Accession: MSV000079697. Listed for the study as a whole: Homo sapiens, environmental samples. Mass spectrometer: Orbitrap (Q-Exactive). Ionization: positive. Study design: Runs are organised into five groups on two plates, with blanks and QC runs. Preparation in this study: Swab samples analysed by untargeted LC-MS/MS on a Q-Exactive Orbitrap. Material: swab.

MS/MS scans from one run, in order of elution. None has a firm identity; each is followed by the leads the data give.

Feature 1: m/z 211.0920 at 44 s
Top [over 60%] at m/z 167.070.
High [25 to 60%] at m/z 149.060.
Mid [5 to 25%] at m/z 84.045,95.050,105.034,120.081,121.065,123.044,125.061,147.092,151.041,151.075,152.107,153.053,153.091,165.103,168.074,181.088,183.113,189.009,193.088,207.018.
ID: Small ions: 165.103 C9H13N2O+, 152.107 C9H14NO+, 121.065 C8H9O+, 120.081 C8H10N+, 95.050 C6H7O+, 84.045 C4H6NO+. Often a marker: 120.081 (phenylalanine immonium), 84.045 (glutamate or glutamine fragment); isomers are possible.

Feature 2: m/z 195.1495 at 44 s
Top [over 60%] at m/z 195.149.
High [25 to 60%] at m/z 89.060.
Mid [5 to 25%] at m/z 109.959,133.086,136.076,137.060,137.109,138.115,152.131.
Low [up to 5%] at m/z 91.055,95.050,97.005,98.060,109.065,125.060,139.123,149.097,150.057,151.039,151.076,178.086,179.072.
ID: Composition C11H19N2O+; not identified further. This scan alone may not settle the call.

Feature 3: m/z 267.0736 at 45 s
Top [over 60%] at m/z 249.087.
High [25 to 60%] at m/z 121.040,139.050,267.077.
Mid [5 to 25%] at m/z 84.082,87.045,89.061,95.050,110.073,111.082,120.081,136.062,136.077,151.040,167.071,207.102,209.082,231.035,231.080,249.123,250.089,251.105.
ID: Small ions: 139.050 C6H7N2O2+, 136.062 C5H6N5+, 120.081 C8H10N+.

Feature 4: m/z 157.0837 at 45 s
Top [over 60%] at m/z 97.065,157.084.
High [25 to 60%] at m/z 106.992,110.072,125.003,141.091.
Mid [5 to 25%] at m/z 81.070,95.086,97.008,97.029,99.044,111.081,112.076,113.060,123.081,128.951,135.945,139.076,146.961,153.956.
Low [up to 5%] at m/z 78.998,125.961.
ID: Tentative composition C6H14NaO3+. The call may need more than this one scan.

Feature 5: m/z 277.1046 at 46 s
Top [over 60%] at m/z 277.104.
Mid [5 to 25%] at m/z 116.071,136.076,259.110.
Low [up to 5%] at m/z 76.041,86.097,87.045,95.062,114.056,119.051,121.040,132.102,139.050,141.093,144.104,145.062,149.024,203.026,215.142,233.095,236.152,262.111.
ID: Small ions: 139.050 C6H7N2O2+, 136.076 C8H10NO+, 132.102 C6H14NO2+, 116.071 C5H10NO2+, 86.097 C5H12N+. Often a marker: 136.076 (tyrosine immonium), 86.097 (leucine or isoleucine immonium); isomers are possible.

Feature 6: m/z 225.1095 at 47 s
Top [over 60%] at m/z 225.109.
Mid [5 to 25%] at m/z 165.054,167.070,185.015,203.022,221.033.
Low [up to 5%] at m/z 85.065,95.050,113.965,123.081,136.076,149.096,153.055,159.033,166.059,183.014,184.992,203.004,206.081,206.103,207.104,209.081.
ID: Tentative composition C10H18NaO4+. This scan alone may not settle the call.

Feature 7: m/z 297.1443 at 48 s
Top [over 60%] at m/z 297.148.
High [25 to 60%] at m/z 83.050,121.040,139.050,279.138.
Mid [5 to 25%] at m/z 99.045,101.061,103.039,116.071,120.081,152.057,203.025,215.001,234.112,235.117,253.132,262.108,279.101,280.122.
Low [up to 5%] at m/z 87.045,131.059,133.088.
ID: Precursor loses H2O + NH3 to 262.108. Small ions: 139.050 C6H7N2O2+, 120.081 C8H10N+, 116.071 C5H10NO2+, 103.039 C4H7O3+, 83.050 C5H7O+. Often a marker: 120.081 (phenylalanine immonium); isomers are possible.

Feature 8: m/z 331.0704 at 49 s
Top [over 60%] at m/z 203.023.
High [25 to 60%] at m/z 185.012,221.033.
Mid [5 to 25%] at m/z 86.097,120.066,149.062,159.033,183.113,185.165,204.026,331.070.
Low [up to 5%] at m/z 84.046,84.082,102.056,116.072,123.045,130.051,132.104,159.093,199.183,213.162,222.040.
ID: Precursor loses C6H10O4 to 185.012. Small ions: 120.066 C4H10NO3+, 86.097 C5H12N+. Often a marker: 86.097 (leucine or isoleucine immonium); isomers are possible.

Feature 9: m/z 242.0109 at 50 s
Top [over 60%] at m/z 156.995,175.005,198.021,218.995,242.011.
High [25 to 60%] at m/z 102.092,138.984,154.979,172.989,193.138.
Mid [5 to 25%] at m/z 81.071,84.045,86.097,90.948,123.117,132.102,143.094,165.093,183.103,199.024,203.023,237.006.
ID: Probably not a sample metabolite as such: iron adduct ion, FeC8H12NO4+.

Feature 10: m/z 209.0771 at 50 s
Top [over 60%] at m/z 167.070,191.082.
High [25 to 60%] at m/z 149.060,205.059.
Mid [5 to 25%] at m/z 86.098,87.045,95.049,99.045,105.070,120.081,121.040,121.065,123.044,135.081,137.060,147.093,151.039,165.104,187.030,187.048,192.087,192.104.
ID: Small ions: 99.045 C5H7O2+, 95.049 C6H7O+, 87.045 C4H7O2+.

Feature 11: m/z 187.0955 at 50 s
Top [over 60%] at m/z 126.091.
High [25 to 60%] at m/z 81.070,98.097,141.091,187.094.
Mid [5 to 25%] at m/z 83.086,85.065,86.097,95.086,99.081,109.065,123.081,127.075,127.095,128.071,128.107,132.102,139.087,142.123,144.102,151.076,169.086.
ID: Precursor loses H2O to 169.086, CH2O2 to 141.091, C2H4O2 to 127.075. Small ions: 141.091 C8H13O2+, 139.087 C7H11N2O+, 128.071 C6H10NO2+, 127.075 C7H11O2+, 126.091 C7H12NO+, 109.065 C7H9O+, 99.081 C6H11O+, 95.086 C7H11+, 85.065 C5H9O+, 83.086 C6H11+, 81.070 C6H9+.

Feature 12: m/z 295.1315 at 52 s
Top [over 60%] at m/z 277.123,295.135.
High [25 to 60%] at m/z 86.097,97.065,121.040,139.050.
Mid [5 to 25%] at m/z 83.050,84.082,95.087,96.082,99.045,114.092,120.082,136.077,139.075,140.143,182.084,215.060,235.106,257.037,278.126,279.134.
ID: Formula candidates: C11H23N2O5S+ 0.73. Top candidate: [M+H]+ of C11H22N2O5S. Under C11H23N2O5S+: assigned ions: 277.123 C11H21N2O4S+, 140.143 C9H18N+, 139.075 C8H11O2+, 139.050 C6H7N2O2+, 121.040 C6H5N2O+, 114.092 C6H12NO+, 99.045 C5H7O2+, 97.065 C6H9O+, 86.097 C5H12N+, 83.050 C5H7O+.

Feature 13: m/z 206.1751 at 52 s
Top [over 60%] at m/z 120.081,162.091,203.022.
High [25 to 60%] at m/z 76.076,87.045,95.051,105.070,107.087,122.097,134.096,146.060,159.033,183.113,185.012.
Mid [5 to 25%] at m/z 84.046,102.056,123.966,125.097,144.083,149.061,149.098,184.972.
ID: Tentative composition C10H24NO3+. This scan alone may not settle the call. Some main peaks are unassigned, so the spectrum may be mixed.

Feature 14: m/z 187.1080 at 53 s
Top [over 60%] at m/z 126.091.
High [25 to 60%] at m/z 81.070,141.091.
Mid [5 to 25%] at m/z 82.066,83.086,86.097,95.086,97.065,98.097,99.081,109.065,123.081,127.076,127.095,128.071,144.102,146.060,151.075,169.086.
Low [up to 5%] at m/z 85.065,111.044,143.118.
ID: Likely formula C8H14N2O3 ([M+H]+, ion C8H15N2O3+).
Peak assignments: m/z 144.102 C7H14NO2+ (HNCO lost); m/z 143.118 C7H15N2O+ (CO2 lost); m/z 128.071 C6H10NO2+ (C2H5NO lost); m/z 127.076 C7H11O2+ (CH4N2O lost); m/z 126.091 C7H12NO+ (CH3NO2 lost); m/z 111.044 C6H7O2+ (C2H8N2O lost); m/z 109.065 C7H9O+ (CH6N2O2 lost); m/z 99.081 C6H11O+ (C2H4N2O2 lost); m/z 98.097 C6H12N+ (C2H3NO3 lost); m/z 97.065 C6H9O+ (C2H6N2O2 lost); m/z 95.086 C7H11+ (CH4N2O3 lost); m/z 86.097 C5H12N+; m/z 85.065 C5H9O+; m/z 83.086 C6H11+; m/z 82.066 C5H8N+; m/z 81.070 C6H9+

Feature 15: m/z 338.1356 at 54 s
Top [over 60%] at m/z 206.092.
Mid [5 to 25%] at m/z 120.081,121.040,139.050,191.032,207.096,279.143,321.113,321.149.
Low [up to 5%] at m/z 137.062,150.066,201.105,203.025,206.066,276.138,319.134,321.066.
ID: Formula candidates: C16H16N7O2+ 0.09. Small ions: 139.050 C6H7N2O2+, 120.081 C8H10N+.

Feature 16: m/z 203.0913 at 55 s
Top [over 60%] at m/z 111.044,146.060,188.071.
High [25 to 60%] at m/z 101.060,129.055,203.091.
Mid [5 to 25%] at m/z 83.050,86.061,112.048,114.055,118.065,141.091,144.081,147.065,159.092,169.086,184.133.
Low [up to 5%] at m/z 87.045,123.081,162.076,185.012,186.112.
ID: Tentative composition C9H15O5+.

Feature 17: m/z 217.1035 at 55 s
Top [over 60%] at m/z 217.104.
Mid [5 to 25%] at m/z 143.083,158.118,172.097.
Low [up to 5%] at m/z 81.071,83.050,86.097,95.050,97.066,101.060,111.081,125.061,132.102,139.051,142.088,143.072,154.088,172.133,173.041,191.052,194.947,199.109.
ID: Small ions: 81.071 C6H9+.

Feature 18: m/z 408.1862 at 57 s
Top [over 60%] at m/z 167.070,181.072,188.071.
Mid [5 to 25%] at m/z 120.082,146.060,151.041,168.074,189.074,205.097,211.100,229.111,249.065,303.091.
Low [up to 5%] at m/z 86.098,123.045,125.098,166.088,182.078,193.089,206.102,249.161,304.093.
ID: Composition C17H30NO10+; not identified further. This scan alone may not settle the call.
Peak assignments: m/z 211.100 C14H13NO+•; m/z 188.071 C11H10NO2+; m/z 181.072 C6H13O6+; m/z 167.070 C9H11O3+

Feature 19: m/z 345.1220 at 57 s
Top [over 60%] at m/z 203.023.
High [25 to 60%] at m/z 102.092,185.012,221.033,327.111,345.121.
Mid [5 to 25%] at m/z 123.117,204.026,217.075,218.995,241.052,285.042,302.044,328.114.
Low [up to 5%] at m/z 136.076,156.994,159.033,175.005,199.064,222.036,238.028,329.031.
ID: Precursor loses H2O to 327.111. Small ions: 123.117 C9H15+, 102.092 C5H12NO+.

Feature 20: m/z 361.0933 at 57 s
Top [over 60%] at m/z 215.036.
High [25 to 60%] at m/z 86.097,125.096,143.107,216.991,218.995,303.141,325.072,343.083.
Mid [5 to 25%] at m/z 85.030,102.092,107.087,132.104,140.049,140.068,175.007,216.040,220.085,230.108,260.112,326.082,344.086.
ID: Precursor loses H2O to 343.083, 2 H2O to 325.072, C6H10O4 to 215.036. Small ions: 143.107 C8H15O2+, 102.092 C5H12NO+, 86.097 C5H12N+. Often a marker: 86.097 (leucine or isoleucine immonium); isomers are possible.

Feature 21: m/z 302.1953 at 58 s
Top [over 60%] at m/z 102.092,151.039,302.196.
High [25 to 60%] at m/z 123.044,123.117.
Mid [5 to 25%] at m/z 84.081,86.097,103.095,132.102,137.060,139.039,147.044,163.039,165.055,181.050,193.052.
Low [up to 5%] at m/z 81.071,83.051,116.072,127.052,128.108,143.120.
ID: Tentatively CC1(C)CC(OC(=O)CCC(=O)O)CC(C)(C)N1CCO (C15H27NO5, [M+H]+).
Peak assignments: m/z 302.196 C15H28NO5+ precursor; m/z 165.055 C9H9O3+; m/z 163.039 C9H7O3+; m/z 151.039 C8H7O3+; m/z 147.044 C9H7O2+; m/z 139.039 C7H7O3+; m/z 137.060 C8H9O2+; m/z 132.102 C6H14NO2+; m/z 123.117 C9H15+; m/z 123.044 C7H7O2+; m/z 102.092 C5H12NO+; m/z 86.097 C5H12N+; m/z 84.081 C5H10N+; m/z 81.071 C6H9+
Structure candidates for C15H27NO5 [M+H]+, most likely first: 0.69 CC1(C)CC(OC(=O)CCC(=O)O)CC(C)(C)N1CCO; 0.31 other

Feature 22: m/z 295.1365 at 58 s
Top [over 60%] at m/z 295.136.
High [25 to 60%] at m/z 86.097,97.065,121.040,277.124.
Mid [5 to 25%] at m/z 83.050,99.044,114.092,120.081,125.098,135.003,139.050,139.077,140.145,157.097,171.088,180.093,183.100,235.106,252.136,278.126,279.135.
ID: Small ions: 171.088 C6H11N4O2+, 157.097 C7H13N2O2+, 139.050 C6H7N2O2+, 114.092 C6H12NO+, 99.044 C5H7O2+, 97.065 C6H9O+, 86.097 C5H12N+, 83.050 C5H7O+. Often a marker: 86.097 (leucine or isoleucine immonium); isomers are possible.
